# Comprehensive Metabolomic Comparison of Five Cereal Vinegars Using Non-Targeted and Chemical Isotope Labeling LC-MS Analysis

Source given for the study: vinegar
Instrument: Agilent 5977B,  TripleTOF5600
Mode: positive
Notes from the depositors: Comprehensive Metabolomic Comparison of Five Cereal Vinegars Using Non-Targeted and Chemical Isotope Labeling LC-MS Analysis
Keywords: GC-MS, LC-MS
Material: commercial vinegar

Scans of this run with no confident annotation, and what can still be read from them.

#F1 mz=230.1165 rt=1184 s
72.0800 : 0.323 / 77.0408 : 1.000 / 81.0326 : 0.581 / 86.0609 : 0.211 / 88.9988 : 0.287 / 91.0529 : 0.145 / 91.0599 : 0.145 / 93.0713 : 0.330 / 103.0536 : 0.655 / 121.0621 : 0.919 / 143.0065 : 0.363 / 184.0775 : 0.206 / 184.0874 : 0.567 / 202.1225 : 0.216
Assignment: Ion formula probably C14H16NO2+.

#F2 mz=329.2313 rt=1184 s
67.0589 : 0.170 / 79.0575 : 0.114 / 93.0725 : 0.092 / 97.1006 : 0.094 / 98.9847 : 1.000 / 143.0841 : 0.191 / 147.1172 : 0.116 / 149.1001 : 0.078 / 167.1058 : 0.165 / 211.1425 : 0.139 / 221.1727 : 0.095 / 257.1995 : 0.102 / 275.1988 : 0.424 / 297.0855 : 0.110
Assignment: Small ions: 147.1172 C11H15+, 97.1006 C7H13+. No confident formula. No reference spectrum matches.

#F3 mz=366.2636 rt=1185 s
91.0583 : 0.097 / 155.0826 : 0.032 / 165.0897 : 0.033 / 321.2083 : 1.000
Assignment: Ion formula probably C22H32N5+. Estimated probability 0.54.
Peaks:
- 321.2083: C20H25N4+ (C2H7N lost)
Structure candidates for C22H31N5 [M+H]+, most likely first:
- CN(C)Cc1ccc(C2CCCN2c2cc(N3CCCCC3)ncn2)cc1 (0.09)
- CN(C)CCNc1nc(C2CC2)cc(N2Cc3ccccc3C(C)(C)C2)n1 (0.04)
- none of these (0.87)
